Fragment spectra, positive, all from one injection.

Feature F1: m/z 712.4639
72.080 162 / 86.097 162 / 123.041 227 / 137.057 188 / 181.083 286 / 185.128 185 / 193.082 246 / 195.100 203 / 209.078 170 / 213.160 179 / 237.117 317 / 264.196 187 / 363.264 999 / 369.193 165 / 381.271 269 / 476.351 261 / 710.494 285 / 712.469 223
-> Low-mass fragments fit 86.097 C5H12N+, 72.080 C4H10N+. Possible markers: 86.097 (leucine or isoleucine immonium). Formula: undetermined. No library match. tR 334 s.

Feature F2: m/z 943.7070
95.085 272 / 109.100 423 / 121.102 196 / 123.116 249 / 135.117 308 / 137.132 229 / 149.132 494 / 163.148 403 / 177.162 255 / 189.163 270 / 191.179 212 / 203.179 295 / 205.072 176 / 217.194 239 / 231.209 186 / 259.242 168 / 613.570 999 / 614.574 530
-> Low-mass fragments fit 163.148 C12H19+, 149.132 C11H17+, 137.132 C10H17+, 135.117 C10H15+, 121.102 C9H13+, 95.085 C7H11+. Formula: undetermined. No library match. tR 294 s.

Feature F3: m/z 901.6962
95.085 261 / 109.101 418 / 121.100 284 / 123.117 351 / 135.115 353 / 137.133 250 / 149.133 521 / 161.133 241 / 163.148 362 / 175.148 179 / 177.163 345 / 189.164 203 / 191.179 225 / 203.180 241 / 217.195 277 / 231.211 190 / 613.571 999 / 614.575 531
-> Tentatively CC(C)=CCCC(C)(O)CCCC(C)(O)CCCC(C)(O)CCCC(C)(O)CCCC(C)(O)CCCC(C)(O)CCCC(C)=CCCC(C)=CCOC1OC(CO)C(O)C(O)C1O or a related isomer (C51H96O12, [M+H]+). Class: Prenol lipids. tR 289 s.
Candidates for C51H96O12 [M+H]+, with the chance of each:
0.68 CC(C)=CCCC(C)(O)CCCC(C)(O)CCCC(C)(O)CCCC(C)(O)CCCC(C)(O)CCCC(C)(O)CCCC(C)=CCCC(C)=CCOC1OC(CO)C(O)C(O)C1O
0.32 other
Annotated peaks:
613.571 C38H77O5+
231.211 C17H27+
217.195 C16H25+
203.180 C15H23+
191.179 C14H23+
189.164 C14H21+
177.163 C13H21+
175.148 C13H19+
163.148 C12H19+
161.133 C12H17+
149.133 C11H17+
137.133 C10H17+
135.115 C10H15+
123.117 C9H15+
121.100 C9H13+
109.101 C8H13+
95.085 C7H11+

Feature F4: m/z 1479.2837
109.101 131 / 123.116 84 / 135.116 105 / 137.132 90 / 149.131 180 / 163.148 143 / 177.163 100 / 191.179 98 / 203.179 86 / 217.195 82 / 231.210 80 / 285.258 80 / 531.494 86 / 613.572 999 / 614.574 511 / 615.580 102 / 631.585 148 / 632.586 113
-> Low-mass fragments fit 163.148 C12H19+, 137.132 C10H17+, 123.116 C9H15+, 109.101 C8H13+. Formula: undetermined. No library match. tR 307 s.

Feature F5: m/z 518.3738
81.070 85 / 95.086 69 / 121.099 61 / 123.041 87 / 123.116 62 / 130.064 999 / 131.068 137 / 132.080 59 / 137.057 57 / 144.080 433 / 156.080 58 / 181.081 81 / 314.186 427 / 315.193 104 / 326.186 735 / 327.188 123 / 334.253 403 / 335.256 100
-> C33H48N3O2+; most likely C33H47N3O2 as [M+H]+. No structure assigned. tR 374 s.
Annotated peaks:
334.253 C24H32N+
326.186 C19H24N3O2+
314.186 C18H24N3O2+
156.080 C11H10N+
144.080 C10H10N+
132.080 C9H10N+
130.064 C9H8N+
123.116 C9H15+
95.086 C7H11+
81.070 C6H9+

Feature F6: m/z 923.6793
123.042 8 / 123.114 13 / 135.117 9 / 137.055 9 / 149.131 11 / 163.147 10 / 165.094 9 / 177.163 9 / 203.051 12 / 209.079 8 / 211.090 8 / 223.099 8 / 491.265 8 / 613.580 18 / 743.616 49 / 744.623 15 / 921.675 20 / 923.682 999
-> Tentatively CC(C)=CCCC(C)(O)CCCC(C)(O)CCCC(C)(O)CCCC(C)(O)CCCC(C)(O)CCCC(C)(O)CCCC(C)=CCCC(C)=CCOC1OC(CO)C(O)C(O)C1O or a related isomer (C51H96O12, [M+Na]+). This ion alone may not settle the call. tR 287 s.
Annotated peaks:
743.616 C45H84NaO6+
491.265 C27H39O8+
203.051 C6H12NaO6+
177.163 C13H21+
163.147 C12H19+
149.131 C11H17+
135.117 C10H15+

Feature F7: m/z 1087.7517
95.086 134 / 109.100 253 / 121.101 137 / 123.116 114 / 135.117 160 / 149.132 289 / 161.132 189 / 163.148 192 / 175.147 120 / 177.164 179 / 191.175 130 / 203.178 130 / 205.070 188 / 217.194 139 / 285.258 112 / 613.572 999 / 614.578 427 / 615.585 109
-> Low-mass fragments fit 163.148 C12H19+, 161.132 C12H17+, 149.132 C11H17+, 135.117 C10H15+, 121.101 C9H13+, 95.086 C7H11+. Formula: undetermined. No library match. tR 306 s.

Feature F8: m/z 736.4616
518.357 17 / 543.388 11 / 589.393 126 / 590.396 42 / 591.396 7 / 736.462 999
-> C39H63N5NaO7+; most likely C39H63N5O7 as [M+Na]+. No structure assigned. tR 344 s.
Candidates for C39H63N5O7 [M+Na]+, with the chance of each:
0.17 Scopularide C, CCCCCCC(C)CC(C)C1CC(=O)NCC(=O)NC(C(C)C)C(=O)NC(CC(C)C)C(=O)NC(C)C(=O)NC(Cc2ccccc2)C(=O)O1
0.83 other

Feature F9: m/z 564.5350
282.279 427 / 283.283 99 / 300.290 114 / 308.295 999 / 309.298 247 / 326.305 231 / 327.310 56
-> C36H70NO3+; most likely C36H69NO3 as [M+H]+. No structure assigned. Class: Fatty Acyls. tR 436 s.
Candidates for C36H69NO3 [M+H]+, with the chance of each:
0.10 CCCCCCCCC=CCCCCCCCC(=O)OCCNC(=O)CCCCCCCCCCCCCCC (in silico)
0.09 CCCCCCCCC=CCCCCCCCC(=O)NCCOC(=O)CCCCCCCCCCCCCCC (in silico)
0.05 N-hexadecanoyl-N-(2-hydroxyethyl)octadec-9-enamide, CCCCCCCCC=CCCCCCCCC(=O)N(CCO)C(=O)CCCCCCCCCCCCCCC
0.76 other
Annotated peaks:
326.305 C20H40NO2+
308.295 C20H38NO+
300.290 C18H38NO2+
282.279 C18H36NO+

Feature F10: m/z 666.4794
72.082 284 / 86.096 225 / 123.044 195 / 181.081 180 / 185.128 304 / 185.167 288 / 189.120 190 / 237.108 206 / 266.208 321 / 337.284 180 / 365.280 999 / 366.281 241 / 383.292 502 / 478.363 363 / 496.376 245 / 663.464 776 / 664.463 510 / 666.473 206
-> C35H64N5O7+; most likely C35H63N5O7 as [M+H]+. No structure assigned. This scan alone may not settle the call. tR 342 s.
Candidates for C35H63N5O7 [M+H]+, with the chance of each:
0.12 CC(C)CCCCC(C)(C)CCCC1CC(=O)NCC(=O)NC(C(C)C)C(=O)NC(CC(C)C)C(=O)NC(C)C(=O)NC(C)C(=O)O1
0.06 CCCCCCCC(C)CC(C)C1OC(=O)C(C)NC(=O)C(C)NC(=O)C(CC(C)C)NC(=O)C(C(C)C)NC(=O)CNC(=O)C1C (in silico)
0.82 other
Annotated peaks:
666.473 precursor
337.284 C20H37N2O2+
266.208 C11H28N3O4+
237.108 C8H17N2O6+
185.128 C9H17N2O2+
181.081 C5H13N2O5+
86.096 C5H12N+
72.082 C4H10N+

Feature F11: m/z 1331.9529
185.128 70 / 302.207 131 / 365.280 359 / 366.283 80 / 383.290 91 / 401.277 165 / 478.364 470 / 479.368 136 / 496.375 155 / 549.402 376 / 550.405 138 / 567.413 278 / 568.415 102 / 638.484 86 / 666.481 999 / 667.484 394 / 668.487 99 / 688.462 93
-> Best ion formula, uncertain: C70H127N10O14+. This ion alone may not settle the call. Much of the strong signal is not assigned to this ion. tR 339 s.

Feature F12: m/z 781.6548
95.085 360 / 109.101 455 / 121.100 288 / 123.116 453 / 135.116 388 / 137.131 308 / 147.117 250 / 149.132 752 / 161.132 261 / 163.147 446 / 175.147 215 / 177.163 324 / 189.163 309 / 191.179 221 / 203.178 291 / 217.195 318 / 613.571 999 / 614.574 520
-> Low-mass fragments fit 163.147 C12H19+, 161.132 C12H17+, 147.117 C11H15+, 123.116 C9H15+, 109.101 C8H13+, 95.085 C7H11+. Formula: undetermined. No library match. tR 329 s.

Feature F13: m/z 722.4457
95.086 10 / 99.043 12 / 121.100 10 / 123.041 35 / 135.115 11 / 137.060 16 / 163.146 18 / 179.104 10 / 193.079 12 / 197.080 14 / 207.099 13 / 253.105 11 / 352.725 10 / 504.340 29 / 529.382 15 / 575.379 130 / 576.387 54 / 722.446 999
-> Tentatively Scopularide b, CCCCCCCCC(C)C1CC(=O)NCC(=O)NC(C(C)C)C(=O)NC(CC(C)C)C(=O)NC(C)C(=O)NC(Cc2ccccc2)C(=O)O1 or a related isomer (C38H61N5O7, [M+Na]+). tR 338 s.
Candidates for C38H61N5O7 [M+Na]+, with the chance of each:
0.38 Scopularide b, CCCCCCCCC(C)C1CC(=O)NCC(=O)NC(C(C)C)C(=O)NC(CC(C)C)C(=O)NC(C)C(=O)NC(Cc2ccccc2)C(=O)O1
0.62 other
Annotated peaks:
722.446 precursor
179.104 C9H16NaO2+
121.100 C9H13+
99.043 C5H7O2+
95.086 C7H11+

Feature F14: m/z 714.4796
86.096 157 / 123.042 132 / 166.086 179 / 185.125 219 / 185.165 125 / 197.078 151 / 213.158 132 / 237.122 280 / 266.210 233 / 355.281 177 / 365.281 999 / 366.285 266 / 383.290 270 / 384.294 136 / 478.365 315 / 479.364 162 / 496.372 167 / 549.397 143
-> C39H64N5O7+; most likely C39H63N5O7 as [M+H]+. No structure assigned. tR 350 s.
Annotated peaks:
384.294 C19H38N5O3+
266.210 C16H28NO2+
237.122 C12H17N2O3+
185.165 C10H21N2O+
166.086 C9H12NO2+
86.096 C5H12N+

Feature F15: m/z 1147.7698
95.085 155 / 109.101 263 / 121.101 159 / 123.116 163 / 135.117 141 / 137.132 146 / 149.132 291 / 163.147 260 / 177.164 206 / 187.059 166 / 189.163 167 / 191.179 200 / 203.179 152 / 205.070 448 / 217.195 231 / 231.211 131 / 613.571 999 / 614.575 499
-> Low-mass fragments fit 149.132 C11H17+, 135.117 C10H15+, 121.101 C9H13+, 109.101 C8H13+, 95.085 C7H11+. Formula: undetermined. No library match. tR 292 s.

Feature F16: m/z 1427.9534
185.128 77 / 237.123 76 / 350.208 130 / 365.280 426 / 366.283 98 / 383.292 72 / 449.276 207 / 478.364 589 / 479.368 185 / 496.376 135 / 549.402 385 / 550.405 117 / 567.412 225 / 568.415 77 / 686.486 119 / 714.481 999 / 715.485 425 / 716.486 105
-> Best ion formula, uncertain: C78H127N10O14+. This ion alone may not settle the call. Much of the strong signal is not assigned to this ion. tR 346 s.

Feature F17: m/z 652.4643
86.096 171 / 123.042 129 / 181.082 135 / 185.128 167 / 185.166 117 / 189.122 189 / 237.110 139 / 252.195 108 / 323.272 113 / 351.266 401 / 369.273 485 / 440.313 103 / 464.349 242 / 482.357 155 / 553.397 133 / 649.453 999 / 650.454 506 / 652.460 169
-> C34H62N5O7+; most likely C34H61N5O7 as [M+H]+. No structure assigned. tR 330 s.
Candidates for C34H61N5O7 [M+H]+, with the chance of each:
0.15 Scopularide I, CCCCCCCCC(C)C1CC(=O)NCC(=O)NC(C(C)C)C(=O)NC(CC(C)C)C(=O)NC(C)C(=O)NC(C(C)C)C(=O)O1
0.85 other
Annotated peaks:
440.313 C23H42N3O5+
369.273 C20H37N2O4+
323.272 C24H35+
252.195 C15H26NO2+
237.110 C13H17O4+
189.122 C8H17N2O3+
185.128 C9H17N2O2+
181.082 C5H13N2O5+
86.096 C5H12N+

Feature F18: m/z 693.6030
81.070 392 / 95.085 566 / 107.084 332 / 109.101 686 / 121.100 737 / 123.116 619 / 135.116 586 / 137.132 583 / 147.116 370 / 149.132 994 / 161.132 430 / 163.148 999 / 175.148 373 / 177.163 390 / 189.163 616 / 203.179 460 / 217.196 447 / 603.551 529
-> Tentative formulas, best first: C43H81O6+ (95% of fragment height). The first would be C43H80O6 as [M+H]+. Under C43H81O6+: main product ions: 203.179 C15H23+, 189.163 C14H21+, 177.163 C13H21+, 175.148 C13H19+, 163.148 C12H19+, 161.132 C12H17+, 149.132 C11H17+, 147.116 C11H15+, 137.132 C10H17+, 135.116 C10H15+, 123.116 C9H15+, 121.100 C9H13+, 109.101 C8H13+, 107.084 C8H11+, 95.085 C7H11+, 81.070 C6H9+. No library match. tR 303 s.

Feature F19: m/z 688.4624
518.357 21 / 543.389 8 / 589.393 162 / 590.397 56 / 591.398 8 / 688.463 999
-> C35H63N5NaO7+; most likely C35H63N5O7 as [M+Na]+. No structure assigned. This scan alone may not settle the call. tR 339 s.
Candidates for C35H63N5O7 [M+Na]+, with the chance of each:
0.11 CCCCCCCC(C)CC(C)C1OC(=O)C(C)NC(=O)C(C)NC(=O)C(CC(C)C)NC(=O)C(C(C)C)NC(=O)CNC(=O)C1C (in silico)
0.06 CC(C)CCCCC(C)(C)CCCC1CC(=O)NCC(=O)NC(C(C)C)C(=O)NC(CC(C)C)C(=O)NC(C)C(=O)NC(C)C(=O)O1
0.83 other

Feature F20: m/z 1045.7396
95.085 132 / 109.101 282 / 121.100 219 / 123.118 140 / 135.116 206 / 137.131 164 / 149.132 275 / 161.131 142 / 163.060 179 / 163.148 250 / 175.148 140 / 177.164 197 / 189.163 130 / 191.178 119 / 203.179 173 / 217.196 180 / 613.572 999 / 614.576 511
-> C57H105O16+; most likely C57H104O16 as [M+H]+. No structure assigned. Class: Prenol lipids. tR 296 s.
Candidates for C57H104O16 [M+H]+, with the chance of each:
0.11 CC(C)=CCCC(C)(O)CCCC(C)(O)CCCC(C)(CCCC(C)(O)CCCC(C)(O)CCCC(C)=CCCC(C)=CCCC(C)=CCOC1OC(CO)C(O)C(O)C1O)OC1OC(CO)C(O)C(O)C1O (in silico)
0.04 CC(C)=CCCC(C)(CCCC(C)(O)CCCC(C)(O)CCCC(C)(O)CCCC(C)(O)CCCC(C)=CCCC(C)=CCCC(C)=CCOC1OC(CO)C(O)C(O)C1O)OC1OC(CO)C(O)C(O)C1O (in silico)
0.03 CC(C)=CCCC(C)(O)CCCC(C)(O)CCCC(C)(O)CCCC(C)(O)CCCC(C)(O)CCCC(C)=CCCC(C)=CCCC(C)=CCOC1OC(COC2OC(CO)C(O)C(O)C2O)C(O)C(O)C1O (in silico)
0.82 other
Annotated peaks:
613.572 C38H77O5+
217.196 C16H25+
203.179 C15H23+
191.178 C14H23+
189.163 C14H21+
177.164 C13H21+
175.148 C13H19+
163.148 C12H19+
163.060 C6H11O5+
161.131 C12H17+
149.132 C11H17+
137.131 C10H17+
135.116 C10H15+
123.118 C9H15+
121.100 C9H13+
109.101 C8H13+
95.085 C7H11+

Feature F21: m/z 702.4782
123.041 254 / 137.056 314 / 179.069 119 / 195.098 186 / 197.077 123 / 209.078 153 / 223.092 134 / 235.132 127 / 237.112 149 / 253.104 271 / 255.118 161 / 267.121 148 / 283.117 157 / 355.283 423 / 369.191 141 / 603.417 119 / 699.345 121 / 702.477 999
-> Formula: undetermined. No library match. tR 349 s.

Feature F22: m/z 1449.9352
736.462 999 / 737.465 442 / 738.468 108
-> Composition C78H126N10NaO14+; not identified further. This ion alone may not settle the call. Much of the strong signal is not assigned to this ion. tR 346 s.

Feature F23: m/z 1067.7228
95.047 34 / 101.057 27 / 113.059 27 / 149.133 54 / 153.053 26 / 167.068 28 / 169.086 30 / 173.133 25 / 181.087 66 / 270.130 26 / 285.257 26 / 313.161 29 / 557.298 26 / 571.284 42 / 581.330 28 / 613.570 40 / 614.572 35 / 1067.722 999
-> C57H104NaO16+; most likely C57H104O16 as [M+Na]+. No structure assigned. This ion alone may not settle the call. tR 296 s.
Annotated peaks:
1067.722 precursor
285.257 C21H33+
173.133 C13H17+
169.086 C9H13O3+
167.068 C7H12NaO3+
153.053 C6H10NaO3+
149.133 C11H17+
113.059 C6H9O2+
95.047 C4H8NaO+

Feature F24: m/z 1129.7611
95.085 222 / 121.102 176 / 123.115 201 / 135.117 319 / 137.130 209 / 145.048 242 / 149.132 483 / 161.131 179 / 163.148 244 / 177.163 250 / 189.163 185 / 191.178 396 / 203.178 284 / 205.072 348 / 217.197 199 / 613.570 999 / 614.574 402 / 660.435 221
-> Low-mass fragments fit 163.148 C12H19+, 149.132 C11H17+, 135.117 C10H15+, 95.085 C7H11+. Formula: undetermined. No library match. tR 315 s.

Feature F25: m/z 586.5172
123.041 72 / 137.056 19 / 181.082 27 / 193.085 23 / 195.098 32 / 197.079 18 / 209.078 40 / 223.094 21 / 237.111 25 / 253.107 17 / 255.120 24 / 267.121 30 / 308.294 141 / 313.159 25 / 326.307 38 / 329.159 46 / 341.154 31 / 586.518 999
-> Best ion formula, uncertain: C38H68NO3+. This scan alone may not settle the call. tR 433 s.

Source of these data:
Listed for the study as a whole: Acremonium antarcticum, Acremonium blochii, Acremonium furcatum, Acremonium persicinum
MS platform: impact HD
Preparation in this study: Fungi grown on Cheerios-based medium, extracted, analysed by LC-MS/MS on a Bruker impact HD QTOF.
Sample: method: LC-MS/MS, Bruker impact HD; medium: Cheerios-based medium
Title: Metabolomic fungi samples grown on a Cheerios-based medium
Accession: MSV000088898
